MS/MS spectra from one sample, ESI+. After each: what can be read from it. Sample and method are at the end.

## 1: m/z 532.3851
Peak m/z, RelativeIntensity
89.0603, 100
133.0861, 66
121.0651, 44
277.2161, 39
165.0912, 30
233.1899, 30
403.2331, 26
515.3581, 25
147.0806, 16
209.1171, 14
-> Tentatively CC(C)(C)CC(C)(C)c1ccc(OCCOCCOCCOCCOCCOCCOCCO)cc1 (C28H50O8, [M+NH4]+). Likely class: Benzene and substituted derivatives. Eluted at 373 s.
Fragment ions: m/z 121.0651 C8H9O+; m/z 147.0806 C10H11O+; m/z 165.0912 C10H13O2+; m/z 209.1171 C12H17O3+; m/z 233.1899 C16H25O+; m/z 277.2161 C18H29O2+; m/z 403.2331 C20H35O8+ loss of C8H19N; m/z 515.3581 C28H51O8+ loss of NH3
Ranked candidates for C28H50O8 [M+NH4]+: CC(C)(C)CC(C)(C)c1ccc(OCCOCCOCCOCCOCCOCCOCCO)cc1 0.68; not listed 0.32

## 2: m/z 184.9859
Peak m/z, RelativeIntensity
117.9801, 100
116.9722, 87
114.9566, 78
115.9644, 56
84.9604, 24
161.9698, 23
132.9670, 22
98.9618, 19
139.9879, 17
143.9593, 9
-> Reads as inorganic or metal-containing ion. Eluted at 311 s.

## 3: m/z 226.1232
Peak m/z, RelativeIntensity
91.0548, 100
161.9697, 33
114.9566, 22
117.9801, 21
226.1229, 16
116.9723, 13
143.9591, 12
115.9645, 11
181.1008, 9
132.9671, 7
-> Composition C15H16NO+; not identified further. Eluted at 302 s.

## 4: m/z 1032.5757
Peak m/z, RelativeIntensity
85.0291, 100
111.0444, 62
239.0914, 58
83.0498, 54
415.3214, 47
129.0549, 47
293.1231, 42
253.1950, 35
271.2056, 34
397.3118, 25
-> Tentatively CC1CCC2(OC1)OC1CC3C4CC=C5CC(OC6OC(CO)C(OC7OC(C)C(O)C(O)C7O)C(O)C6OC6OC(C)C(OC7OC(C)C(O)C(O)C7O)C(O)C6O)CCC5(C)C4CCC3(C)C1C2C or a related isomer (C51H82O20, [M+NH4]+). Eluted at 307 s.
Fragment ions: m/z 83.0498 C5H7O+; m/z 85.0291 C4H5O2+; m/z 111.0444 C6H7O2+; m/z 129.0549 C6H9O3+; m/z 239.0914 C12H15O5+; m/z 253.1950 C19H25+; m/z 271.2056 C19H27O+; m/z 293.1231 C12H21O8+; m/z 397.3118 C27H41O2+; m/z 415.3214 C27H43O3+

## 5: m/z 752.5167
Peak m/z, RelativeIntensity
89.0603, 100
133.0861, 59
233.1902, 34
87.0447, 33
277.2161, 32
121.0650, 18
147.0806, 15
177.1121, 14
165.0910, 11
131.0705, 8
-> Tentatively CC(C)(C)CC(C)(C)c1ccc(OCCOCCOCCOCCOCCOCCOCCOCCOCCOCCOCCOCCO)cc1 (C38H70O13, [M+NH4]+). Eluted at 364 s.
Fragment ions: m/z 87.0447 C4H7O2+; m/z 89.0603 C4H9O2+; m/z 121.0650 C8H9O+; m/z 131.0705 C6H11O3+; m/z 133.0861 C6H13O3+; m/z 147.0806 C10H11O+; m/z 165.0910 C10H13O2+; m/z 177.1121 C8H17O4+; m/z 233.1902 C16H25O+; m/z 277.2161 C18H29O2+
Ranked candidates for C38H70O13 [M+NH4]+: CC(C)(C)CC(C)(C)c1ccc(OCCOCCOCCOCCOCCOCCOCCOCCOCCOCCOCCOCCO)cc1 0.59; CCCCCCCCc1ccc(OCCOCCOCCOCCOCCOCCOCCOCCOCCOCCOCCOCCO)cc1 0.08; not listed 0.33

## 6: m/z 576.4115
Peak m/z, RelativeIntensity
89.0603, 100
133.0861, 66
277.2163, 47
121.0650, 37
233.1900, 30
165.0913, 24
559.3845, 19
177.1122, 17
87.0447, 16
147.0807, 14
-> Tentatively Anapoe-X-114, CC(C)(C)CC(C)(C)c1ccc(OCCOCCOCCOCCOCCOCCOCCOCCO)cc1 (C30H54O9, [M+NH4]+). Eluted at 371 s.
Fragment ions: m/z 87.0447 C4H7O2+; m/z 89.0603 C4H9O2+; m/z 121.0650 C8H9O+; m/z 133.0861 C6H13O3+; m/z 147.0807 C10H11O+; m/z 165.0913 C10H13O2+; m/z 177.1122 C8H17O4+; m/z 233.1900 C16H25O+; m/z 277.2163 C18H29O2+; m/z 559.3845 C30H55O9+ loss of NH3
Ranked candidates for C30H54O9 [M+NH4]+: Anapoe-X-114, CC(C)(C)CC(C)(C)c1ccc(OCCOCCOCCOCCOCCOCCOCCOCCO)cc1 0.53; CCCCCCCCc1ccc(OCCOCCOCCOCCOCCOCCOCCOCCO)cc1 0.11; not listed 0.36

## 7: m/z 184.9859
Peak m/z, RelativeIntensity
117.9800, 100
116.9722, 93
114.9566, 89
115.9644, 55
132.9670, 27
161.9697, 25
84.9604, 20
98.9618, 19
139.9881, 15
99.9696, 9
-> Reads as inorganic or metal-containing ion. Eluted at 368 s.

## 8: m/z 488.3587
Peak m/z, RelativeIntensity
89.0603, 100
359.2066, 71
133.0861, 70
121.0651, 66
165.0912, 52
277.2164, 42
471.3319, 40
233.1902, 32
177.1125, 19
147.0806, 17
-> Likely CC(C)(C)CC(C)(C)c1ccc(OCCOCCOCCOCCOCCOCCO)cc1 (C26H46O7, [M+NH4]+). Likely class: Benzene and substituted derivatives. Eluted at 376 s.
Fragment ions: m/z 121.0651 C8H9O+; m/z 147.0806 C10H11O+; m/z 165.0912 C10H13O2+; m/z 233.1902 C16H25O+ (*CCOc1ccc(C(C)(C)CC(C)(C)C)cc1); m/z 359.2066 C18H31O7+ (*c1ccc(OCCOCCOCCOCCOCCOCCO)cc1); m/z 471.3319 C26H47O7+ loss of NH3
Ranked candidates for C26H46O7 [M+NH4]+: CC(C)(C)CC(C)(C)c1ccc(OCCOCCOCCOCCOCCOCCO)cc1 0.78; not listed 0.22

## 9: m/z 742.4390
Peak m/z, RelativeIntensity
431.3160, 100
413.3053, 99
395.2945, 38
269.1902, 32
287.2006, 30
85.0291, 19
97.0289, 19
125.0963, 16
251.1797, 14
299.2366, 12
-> Likely formula C38H60O13 ([M+NH4]+, ion C38H64NO13+). Eluted at 288 s.
Fragment ions: m/z 85.0291 C4H5O2+; m/z 97.0289 C5H5O2+; m/z 125.0963 C8H13O+; m/z 251.1797 C19H23+; m/z 269.1902 C19H25O+; m/z 287.2006 C19H27O2+; m/z 299.2366 C21H31O+; m/z 395.2945 C27H39O2+; m/z 413.3053 C27H41O3+; m/z 431.3160 C27H43O4+

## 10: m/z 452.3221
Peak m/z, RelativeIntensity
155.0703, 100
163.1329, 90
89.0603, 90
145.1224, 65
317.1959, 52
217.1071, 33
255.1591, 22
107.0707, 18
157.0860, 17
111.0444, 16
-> Likely Bis[2-(2-butoxyethoxy)ethyl] hexandioate, CCCCOCCOCCOC(=O)CCCCC(=O)OCCOCCOCCCC (C22H42O8, [M+NH4]+). Eluted at 373 s.
Fragment ions: m/z 89.0603 C4H9O2+; m/z 107.0707 C4H11O3+; m/z 111.0444 C6H7O2+; m/z 145.1224 C8H17O2+ (*CCOCCOCCCC); m/z 155.0703 C8H11O3+; m/z 157.0860 C8H13O3+; m/z 163.1329 C8H19O3+ (*OCCOCCOCCCC); m/z 217.1071 C10H17O5+
Ranked candidates for C22H42O8 [M+NH4]+: Bis[2-(2-butoxyethoxy)ethyl] hexandioate, CCCCOCCOCCOC(=O)CCCCC(=O)OCCOCCOCCCC 0.71; bis[2-(2-butoxyethoxy)ethyl] 2-propylpropanedioate, CCCCOCCOCCOC(=O)C(CCC)C(=O)OCCOCCOCCCC 0.03; not listed 0.26

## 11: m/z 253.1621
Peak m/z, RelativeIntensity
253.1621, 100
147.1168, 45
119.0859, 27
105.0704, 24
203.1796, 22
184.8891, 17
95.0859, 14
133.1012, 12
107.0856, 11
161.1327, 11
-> Ion formula probably C15H25OS+. Eluted at 318 s.
Fragment ions: m/z 95.0859 C7H11+ loss of C8H14OS; m/z 105.0704 C8H9+ loss of C7H16OS; m/z 107.0856 C8H11+ loss of C7H14OS; m/z 119.0859 C9H11+ loss of C6H14OS; m/z 133.1012 C10H13+ loss of C5H12OS; m/z 147.1168 C11H15+ loss of C4H10OS; m/z 161.1327 C12H17+ loss of C3H8OS; m/z 203.1796 C15H23+ loss of H2OS; m/z 253.1621 precursor

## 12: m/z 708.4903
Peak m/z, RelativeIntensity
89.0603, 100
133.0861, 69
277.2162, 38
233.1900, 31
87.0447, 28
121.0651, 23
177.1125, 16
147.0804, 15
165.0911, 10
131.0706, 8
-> Tentatively Octoxynol-11, CC(C)(C)CC(C)(C)c1ccc(OCCOCCOCCOCCOCCOCCOCCOCCOCCOCCOCCO)cc1 (C36H66O12, [M+NH4]+). Eluted at 366 s.
Fragment ions: m/z 87.0447 C4H7O2+; m/z 89.0603 C4H9O2+; m/z 121.0651 C8H9O+; m/z 131.0706 C6H11O3+; m/z 133.0861 C6H13O3+; m/z 147.0804 C10H11O+; m/z 165.0911 C10H13O2+; m/z 177.1125 C8H17O4+; m/z 233.1900 C16H25O+; m/z 277.2162 C18H29O2+
Ranked candidates for C36H66O12 [M+NH4]+: Octoxynol-11, CC(C)(C)CC(C)(C)c1ccc(OCCOCCOCCOCCOCCOCCOCCOCCOCCOCCOCCO)cc1 0.58; CCCCCCCCc1ccc(OCCOCCOCCOCCOCCOCCOCCOCCOCCOCCOCCO)cc1 0.08; not listed 0.34

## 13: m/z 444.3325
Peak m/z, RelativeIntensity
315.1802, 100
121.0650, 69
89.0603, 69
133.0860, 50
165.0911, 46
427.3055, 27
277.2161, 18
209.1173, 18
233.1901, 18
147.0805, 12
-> Likely CC(C)(C)CC(C)(C)c1ccc(OCCOCCOCCOCCOCCO)cc1 (C24H42O6, [M+NH4]+). Eluted at 377 s.
Fragment ions: m/z 121.0650 C8H9O+; m/z 147.0805 C10H11O+; m/z 165.0911 C10H13O2+; m/z 209.1173 C12H17O3+; m/z 233.1901 C16H25O+ (*CCOc1ccc(C(C)(C)CC(C)(C)C)cc1); m/z 315.1802 C16H27O6+ (*c1ccc(OCCOCCOCCOCCOCCO)cc1); m/z 427.3055 C24H43O6+ loss of NH3
Ranked candidates for C24H42O6 [M+NH4]+: CC(C)(C)CC(C)(C)c1ccc(OCCOCCOCCOCCOCCO)cc1 0.77; not listed 0.23

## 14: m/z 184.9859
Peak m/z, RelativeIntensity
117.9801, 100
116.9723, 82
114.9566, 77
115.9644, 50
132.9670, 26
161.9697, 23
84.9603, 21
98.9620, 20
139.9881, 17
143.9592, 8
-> Reads as inorganic or metal-containing ion. Eluted at 333 s.

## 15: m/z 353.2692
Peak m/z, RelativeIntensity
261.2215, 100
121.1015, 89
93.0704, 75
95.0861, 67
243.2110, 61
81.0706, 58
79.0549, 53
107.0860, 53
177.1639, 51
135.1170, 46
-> Likely the lipid MG 18:3 (C21H36O4, [M+H]+). Eluted at 297 s.
Fragment ions: m/z 79.0549 C6H7+; m/z 81.0706 C6H9+; m/z 93.0704 C7H9+; m/z 95.0861 C7H11+; m/z 107.0860 C8H11+; m/z 121.1015 C9H13+; m/z 135.1170 C10H15+; m/z 177.1639 C13H21+ loss of C8H16O4; m/z 243.2110 C18H27+ loss of C3H10O4; m/z 261.2215 C18H29O+ loss of C3H8O3

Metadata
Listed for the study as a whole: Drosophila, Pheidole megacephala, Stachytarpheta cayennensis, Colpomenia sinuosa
Mass spectrometer: Q Exactive
Preparation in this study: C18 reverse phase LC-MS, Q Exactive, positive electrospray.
Run details: extract: methanol-water (7:3); method: C18 reverse phase, positive mode, Q Exactive; latitude and longitude as deposited: 21.64 N, 158.06 W
Data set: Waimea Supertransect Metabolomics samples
